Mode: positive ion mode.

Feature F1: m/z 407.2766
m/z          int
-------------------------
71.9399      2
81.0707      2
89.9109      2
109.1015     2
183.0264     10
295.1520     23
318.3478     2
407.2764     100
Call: Fragments: 295.1520 C14H24NaO5+, 183.0264 C6H8NaO5+, 81.0707 C6H9+. Likely formula C22H40O5 ([M+Na]+, ion C22H40NaO5+). Observed at 516 s.
Possible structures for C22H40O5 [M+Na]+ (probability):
- bis(2-ethylhexyl) oxolane-2,5-dicarboxylate, CCCCC(CC)COC(=O)C1CCC(C(=O)OCC(CC)CCCC)O1 0.18
- something else 0.82

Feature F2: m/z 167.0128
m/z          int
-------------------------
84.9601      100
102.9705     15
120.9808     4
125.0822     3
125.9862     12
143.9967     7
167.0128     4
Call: Likely inorganic or metal-containing ion. Observed at 519 s.

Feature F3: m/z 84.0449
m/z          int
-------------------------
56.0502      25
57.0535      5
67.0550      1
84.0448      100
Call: Precursor loses CO to 56.0502. Likely formula C4H5NO ([M+H]+, ion C4H6NO+). Observed at 520 s.

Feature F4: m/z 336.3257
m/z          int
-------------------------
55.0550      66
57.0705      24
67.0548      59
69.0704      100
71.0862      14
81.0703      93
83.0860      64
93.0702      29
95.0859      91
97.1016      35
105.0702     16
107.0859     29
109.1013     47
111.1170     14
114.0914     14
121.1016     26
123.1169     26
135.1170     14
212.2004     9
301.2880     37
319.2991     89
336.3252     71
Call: Precursor loses NH3 to 319.2991, H2O + NH3 to 301.2880. Assigned ions: 81.0703 C6H9+, 69.0704 C5H9+. A weak lead: FA 22:2 amide, C22H41NO, [M+H]+. Observed at 520 s.

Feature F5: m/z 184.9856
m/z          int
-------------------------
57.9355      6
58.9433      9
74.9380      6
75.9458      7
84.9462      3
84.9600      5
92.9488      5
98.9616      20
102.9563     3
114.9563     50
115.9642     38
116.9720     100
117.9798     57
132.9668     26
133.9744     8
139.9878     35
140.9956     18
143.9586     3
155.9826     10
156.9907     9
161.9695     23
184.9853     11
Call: Likely inorganic or metal-containing ion. Observed at 521 s.

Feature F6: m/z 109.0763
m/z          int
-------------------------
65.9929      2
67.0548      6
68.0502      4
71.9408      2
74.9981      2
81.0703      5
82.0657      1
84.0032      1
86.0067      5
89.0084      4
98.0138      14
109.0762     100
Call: Precursor loses HCN to 82.0657. Peaks explained: 68.0502 C4H6N+, 67.0548 C5H7+. The ion is C6H9N2+. Observed at 522 s.

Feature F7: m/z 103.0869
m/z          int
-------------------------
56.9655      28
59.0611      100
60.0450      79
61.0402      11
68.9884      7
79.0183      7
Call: Precursor loses C3H6 to 61.0402. Assigned ions: 60.0450 C2H6NO+, 59.0611 C2H7N2+. Likely formula C4H10N2O ([M+H]+, ion C4H11N2O+). Observed at 523 s.
Possible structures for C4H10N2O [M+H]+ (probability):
- 2,5-dimethyl-1,3,4-oxadiazolidine, CC1NNC(C)O1 0.07
- N',N'-dimethylacetohydrazide, CC(=O)NN(C)C 0.04
- something else 0.89

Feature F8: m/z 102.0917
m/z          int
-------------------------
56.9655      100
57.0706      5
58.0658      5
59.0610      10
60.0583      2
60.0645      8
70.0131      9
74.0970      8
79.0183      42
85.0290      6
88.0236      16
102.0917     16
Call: Best ion formula, uncertain: C5H12NO+. Possibly formed in the source. Much of the strong signal is not assigned to this ion. Observed at 523 s.

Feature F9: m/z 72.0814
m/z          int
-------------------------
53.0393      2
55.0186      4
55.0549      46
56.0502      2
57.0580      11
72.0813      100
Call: Precursor loses NH3 to 55.0549. Best ion formula, uncertain: C4H10N+. Observed at 524 s.

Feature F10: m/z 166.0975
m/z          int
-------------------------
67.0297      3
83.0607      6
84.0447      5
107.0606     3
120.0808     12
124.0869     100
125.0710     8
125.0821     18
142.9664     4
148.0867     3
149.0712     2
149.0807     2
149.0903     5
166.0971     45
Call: Precursor loses C2H2O to 124.0869. Likely formula C8H11N3O ([M+H]+, ion C8H12N3O+). Observed at 525 s.
Possible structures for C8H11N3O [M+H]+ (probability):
- N-(2,5-dimethylpyrimidin-4-yl)acetamide, CC(=O)Nc1nc(C)ncc1C (in silico) 0.09
- CC(=O)Nc1cnc(C)nc1C (in silico) 0.04
- CC(=O)Nc1nc(C)cnc1C (in silico) 0.04
- something else 0.83

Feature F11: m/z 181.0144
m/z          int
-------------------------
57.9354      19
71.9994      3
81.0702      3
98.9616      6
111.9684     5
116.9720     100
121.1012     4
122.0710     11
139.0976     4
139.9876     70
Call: Likely inorganic or metal-containing ion. Observed at 526 s.

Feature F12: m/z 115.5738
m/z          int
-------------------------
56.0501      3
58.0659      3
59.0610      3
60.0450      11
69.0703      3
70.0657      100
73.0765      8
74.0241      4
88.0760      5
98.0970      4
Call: Not annotated. Observed at 526 s.

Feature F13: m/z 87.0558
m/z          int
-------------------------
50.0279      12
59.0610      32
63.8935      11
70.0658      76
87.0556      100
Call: Precursor loses CO to 59.0610. Best ion formula, uncertain: C3H7N2O+. This scan alone may not settle the call. Observed at 527 s.

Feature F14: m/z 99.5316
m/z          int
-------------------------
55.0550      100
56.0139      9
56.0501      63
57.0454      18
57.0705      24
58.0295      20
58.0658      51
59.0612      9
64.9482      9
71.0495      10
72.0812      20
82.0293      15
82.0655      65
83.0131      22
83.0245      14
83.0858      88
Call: No confident match or formula. Observed at 529 s.

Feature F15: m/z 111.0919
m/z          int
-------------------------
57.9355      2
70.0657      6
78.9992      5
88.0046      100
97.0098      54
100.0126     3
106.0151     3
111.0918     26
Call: The ion is C6H11N2+. This scan alone may not settle the call. Much of the strong signal is not assigned to this ion. Observed at 530 s.

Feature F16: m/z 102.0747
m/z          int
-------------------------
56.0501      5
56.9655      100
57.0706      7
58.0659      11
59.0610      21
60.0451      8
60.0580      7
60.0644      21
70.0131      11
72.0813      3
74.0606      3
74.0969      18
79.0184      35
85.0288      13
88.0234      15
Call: Precursor loses C2H2O to 60.0644. Observed at 532 s.

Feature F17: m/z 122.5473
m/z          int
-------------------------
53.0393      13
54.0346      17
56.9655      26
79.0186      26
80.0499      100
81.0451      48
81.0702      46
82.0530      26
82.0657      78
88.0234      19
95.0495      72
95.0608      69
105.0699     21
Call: No annotation. Observed at 533 s.

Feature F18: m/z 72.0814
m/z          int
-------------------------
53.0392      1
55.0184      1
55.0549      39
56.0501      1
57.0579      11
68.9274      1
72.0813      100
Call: Precursor loses NH3 to 55.0549. Best ion formula, uncertain: C4H10N+. Observed at 535 s.

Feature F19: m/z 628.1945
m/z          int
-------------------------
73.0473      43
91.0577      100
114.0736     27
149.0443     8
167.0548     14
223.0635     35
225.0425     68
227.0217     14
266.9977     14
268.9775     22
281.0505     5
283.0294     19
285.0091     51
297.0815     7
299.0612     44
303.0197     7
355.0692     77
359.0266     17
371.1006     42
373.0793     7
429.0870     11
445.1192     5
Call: Likely siloxane background ion. Observed at 536 s.

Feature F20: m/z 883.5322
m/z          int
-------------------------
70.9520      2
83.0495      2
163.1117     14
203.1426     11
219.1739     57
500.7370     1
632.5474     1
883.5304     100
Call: Best ion formula, uncertain: C52H76NaO10+. Another ion of the same compound would help confirm this. Observed at 536 s.

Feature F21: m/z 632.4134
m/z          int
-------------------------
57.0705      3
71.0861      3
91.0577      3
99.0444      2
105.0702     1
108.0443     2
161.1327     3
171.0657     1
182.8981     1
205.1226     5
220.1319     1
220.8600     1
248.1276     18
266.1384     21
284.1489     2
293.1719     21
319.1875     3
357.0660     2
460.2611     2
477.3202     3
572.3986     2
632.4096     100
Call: Low-mass fragments fit 161.1327 C12H17+, 105.0702 C8H9+, 71.0861 C5H11+, 57.0705 C4H9+. Formula candidates: C34H59NNaO8+ 0.11. Observed at 538 s.

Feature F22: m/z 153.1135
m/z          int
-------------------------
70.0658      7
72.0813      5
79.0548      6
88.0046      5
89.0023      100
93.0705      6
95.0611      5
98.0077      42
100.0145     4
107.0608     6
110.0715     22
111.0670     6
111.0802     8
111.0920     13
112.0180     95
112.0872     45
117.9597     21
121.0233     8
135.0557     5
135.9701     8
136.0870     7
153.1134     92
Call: Main product ions: 112.0872 C5H10N3+, 110.0715 C5H8N3+. Best ion formula, uncertain: C7H13N4+. Observed at 538 s.

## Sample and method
Mass spectrometer: Q Exactive Plus
Study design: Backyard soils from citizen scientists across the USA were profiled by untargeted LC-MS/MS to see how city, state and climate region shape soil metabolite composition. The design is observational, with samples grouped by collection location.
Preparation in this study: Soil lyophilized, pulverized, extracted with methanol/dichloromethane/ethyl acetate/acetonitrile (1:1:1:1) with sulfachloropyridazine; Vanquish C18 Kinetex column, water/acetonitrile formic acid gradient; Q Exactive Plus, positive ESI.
Setting: city: Norman
Extract: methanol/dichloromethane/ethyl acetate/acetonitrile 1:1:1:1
State: OK
Material: backyard soil
Method: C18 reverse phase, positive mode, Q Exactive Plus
Dataset: Universtiy of Oklahoma USA soils 2019
MassIVE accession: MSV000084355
